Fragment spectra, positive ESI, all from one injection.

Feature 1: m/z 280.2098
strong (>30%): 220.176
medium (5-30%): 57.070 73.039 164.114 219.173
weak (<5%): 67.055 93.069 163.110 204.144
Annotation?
Low-mass fragments fit 73.039 C2H5N2O+, 57.070 C4H9+. Formula: undetermined. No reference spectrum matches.

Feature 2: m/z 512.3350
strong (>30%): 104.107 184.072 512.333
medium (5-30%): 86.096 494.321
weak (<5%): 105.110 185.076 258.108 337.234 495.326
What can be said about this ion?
A weak lead: LPC 16:0;O, C24H50NO8P, [M+H]+. Confidence 0.99.

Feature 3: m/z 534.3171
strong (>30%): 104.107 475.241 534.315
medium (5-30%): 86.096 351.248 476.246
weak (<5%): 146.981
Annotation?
Losses from the precursor: C3H9N to 475.241. A weak lead: LPC 16:0;O, C24H50NO8P, [M+Na]+. Confidence 0.97.

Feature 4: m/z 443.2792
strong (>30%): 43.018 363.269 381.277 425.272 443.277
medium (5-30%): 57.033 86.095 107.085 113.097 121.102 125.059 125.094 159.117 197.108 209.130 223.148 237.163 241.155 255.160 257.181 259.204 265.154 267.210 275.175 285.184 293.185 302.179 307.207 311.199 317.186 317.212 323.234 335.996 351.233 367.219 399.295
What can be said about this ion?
Low-mass fragments fit 159.117 C12H15+, 107.085 C8H11+, 57.033 C3H5O+, 43.018 C2H3O+. Formula: undetermined. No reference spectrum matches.

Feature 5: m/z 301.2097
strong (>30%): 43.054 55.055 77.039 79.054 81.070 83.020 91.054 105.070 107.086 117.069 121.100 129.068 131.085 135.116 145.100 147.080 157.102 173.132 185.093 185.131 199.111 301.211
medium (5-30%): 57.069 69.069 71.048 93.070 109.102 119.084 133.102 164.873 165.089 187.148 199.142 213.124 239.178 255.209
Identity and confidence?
Low-mass fragments fit 135.116 C10H15+, 91.054 C7H7+, 81.070 C6H9+, 79.054 C6H7+, 77.039 C6H5+, 69.069 C5H9+, 55.055 C4H7+, 43.054 C3H7+. Possible markers: 91.054 (benzyl or tropylium). Formula: undetermined. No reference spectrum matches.

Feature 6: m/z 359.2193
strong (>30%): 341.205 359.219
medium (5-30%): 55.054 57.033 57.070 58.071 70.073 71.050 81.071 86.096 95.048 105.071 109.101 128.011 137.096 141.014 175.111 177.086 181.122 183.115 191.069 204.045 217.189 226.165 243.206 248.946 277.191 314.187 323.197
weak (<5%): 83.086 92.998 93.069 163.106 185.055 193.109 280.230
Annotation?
Losses from the precursor: 2 H2O to 323.197. Low-mass fragments fit 137.096 C9H13O+, 109.101 C8H13+, 86.096 C5H12N+, 83.086 C6H11+, 57.070 C4H9+, 55.054 C4H7+. Formula: undetermined. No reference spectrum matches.

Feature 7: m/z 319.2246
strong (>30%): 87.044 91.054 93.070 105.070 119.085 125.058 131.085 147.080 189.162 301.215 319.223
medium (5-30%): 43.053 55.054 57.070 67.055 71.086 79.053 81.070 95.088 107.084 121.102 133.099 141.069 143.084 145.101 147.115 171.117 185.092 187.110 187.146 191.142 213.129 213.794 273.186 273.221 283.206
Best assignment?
Losses from the precursor: H2O to 301.215. Low-mass fragments fit 131.085 C10H11+, 119.085 C9H11+, 105.070 C8H9+, 93.070 C7H9+, 91.054 C7H7+, 87.044 C4H7O2+, 81.070 C6H9+, 71.086 C5H11+. Possible markers: 91.054 (benzyl or tropylium). Formula candidates: C18H32NaO3+ (score 0.12, explains 56%). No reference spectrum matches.

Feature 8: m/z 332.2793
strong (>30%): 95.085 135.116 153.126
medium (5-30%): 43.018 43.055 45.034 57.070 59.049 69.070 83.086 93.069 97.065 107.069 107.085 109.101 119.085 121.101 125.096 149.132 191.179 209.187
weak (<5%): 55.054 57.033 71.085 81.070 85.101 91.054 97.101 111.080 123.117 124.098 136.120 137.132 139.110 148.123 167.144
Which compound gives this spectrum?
C18H38NO4+; most likely C18H34O4 as [M+NH4]+. No structure assigned. Confidence 0.88.
Candidates for C18H34O4 [M+NH4]+, with the chance of each: 29% CC(C)CC(C)(C#CC(C)(CC(C)C)OCCO)OCCO; 71% not listed

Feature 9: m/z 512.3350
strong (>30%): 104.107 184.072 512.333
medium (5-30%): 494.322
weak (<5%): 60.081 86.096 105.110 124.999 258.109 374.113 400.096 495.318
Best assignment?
Losses from the precursor: H2O to 494.322. A weak lead: LPC 16:0;O, C24H50NO8P, [M+H]+. Confidence 0.98.

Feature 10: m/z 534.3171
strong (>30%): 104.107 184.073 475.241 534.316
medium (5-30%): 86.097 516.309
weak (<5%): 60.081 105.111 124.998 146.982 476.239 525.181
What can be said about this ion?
Losses from the precursor: C3H9N to 475.241. A weak lead: LPC 16:0;O, C24H50NO8P, [M+Na]+. Confidence 0.95.

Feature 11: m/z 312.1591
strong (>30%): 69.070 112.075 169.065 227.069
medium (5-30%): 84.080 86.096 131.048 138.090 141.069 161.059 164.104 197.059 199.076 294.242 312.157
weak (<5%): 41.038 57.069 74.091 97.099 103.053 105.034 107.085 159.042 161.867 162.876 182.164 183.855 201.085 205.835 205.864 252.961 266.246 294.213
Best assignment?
[M+H]+ of C19H21NO3; best candidate, uncertain: Piperettine, O=C(C=CC=CC=Cc1ccc2c(c1)OCO2)N1CCCCC1. Confidence 0.70.
Candidates for C19H21NO3 [M+H]+, with the chance of each: 70% Piperettine, O=C(C=CC=CC=Cc1ccc2c(c1)OCO2)N1CCCCC1; 30% not listed

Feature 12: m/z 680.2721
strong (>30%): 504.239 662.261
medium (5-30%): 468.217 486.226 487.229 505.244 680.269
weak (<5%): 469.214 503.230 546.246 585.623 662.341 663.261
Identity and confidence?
Losses from the precursor: H2O to 662.261, C6H8O6 to 504.239. Formula: undetermined. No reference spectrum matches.

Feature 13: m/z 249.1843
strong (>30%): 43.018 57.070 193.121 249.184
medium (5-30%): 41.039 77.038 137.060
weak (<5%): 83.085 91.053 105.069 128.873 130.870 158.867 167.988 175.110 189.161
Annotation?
Losses from the precursor: C4H8 to 193.121. Fragment formulas: 193.121 C12H17O2+, 43.018 C2H3O+. [M+H]+ of C16H24O2, probably 3',5'-Bis(tert-butyl)-4'-hydroxyacetophenone, CC(=O)c1cc(C(C)(C)C)c(O)c(C(C)(C)C)c1. Confidence 0.79.
Candidates for C16H24O2 [M+H]+, with the chance of each: 79% 3',5'-Bis(tert-butyl)-4'-hydroxyacetophenone, CC(=O)c1cc(C(C)(C)C)c(O)c(C(C)(C)C)c1; 3% 1-(2,3-ditert-butyl-4-hydroxyphenyl)ethanone, CC(=O)c1ccc(O)c(C(C)(C)C)c1C(C)(C)C; 18% not listed

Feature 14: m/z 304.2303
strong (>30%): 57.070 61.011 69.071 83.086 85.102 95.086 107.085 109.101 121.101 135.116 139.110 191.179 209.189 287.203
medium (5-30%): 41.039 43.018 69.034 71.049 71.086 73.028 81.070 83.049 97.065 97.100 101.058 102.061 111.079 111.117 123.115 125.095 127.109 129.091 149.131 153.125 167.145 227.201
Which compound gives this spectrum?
Losses from the precursor: NH3 to 287.203. Low-mass fragments fit 111.117 C8H15+, 97.100 C7H13+, 95.086 C7H11+, 83.086 C6H11+, 81.070 C6H9+, 71.086 C5H11+, 57.070 C4H9+, 43.018 C2H3O+. Formula: undetermined. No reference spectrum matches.

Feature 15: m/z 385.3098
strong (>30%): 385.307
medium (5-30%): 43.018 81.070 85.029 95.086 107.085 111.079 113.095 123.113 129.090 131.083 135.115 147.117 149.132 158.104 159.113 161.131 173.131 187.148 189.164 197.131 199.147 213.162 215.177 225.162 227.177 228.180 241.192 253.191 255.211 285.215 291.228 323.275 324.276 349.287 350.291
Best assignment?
Low-mass fragments fit 173.131 C13H17+, 161.131 C12H17+, 149.132 C11H17+, 107.085 C8H11+, 95.086 C7H11+, 81.070 C6H9+, 43.018 C2H3O+. Formula: undetermined. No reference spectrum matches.

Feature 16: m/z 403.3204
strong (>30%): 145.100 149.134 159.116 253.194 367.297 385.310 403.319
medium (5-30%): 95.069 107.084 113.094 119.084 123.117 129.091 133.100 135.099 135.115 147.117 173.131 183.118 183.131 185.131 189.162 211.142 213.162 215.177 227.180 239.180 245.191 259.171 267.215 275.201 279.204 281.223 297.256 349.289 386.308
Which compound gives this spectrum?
Losses from the precursor: 3 H2O to 349.289. Assigned ions: 385.310 C26H41O2+, 145.100 C11H13+. Composition C26H43O3+; not identified further.

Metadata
Organism: Homo sapiens
Instrument: 6545 Q-TOF LC/MS
Study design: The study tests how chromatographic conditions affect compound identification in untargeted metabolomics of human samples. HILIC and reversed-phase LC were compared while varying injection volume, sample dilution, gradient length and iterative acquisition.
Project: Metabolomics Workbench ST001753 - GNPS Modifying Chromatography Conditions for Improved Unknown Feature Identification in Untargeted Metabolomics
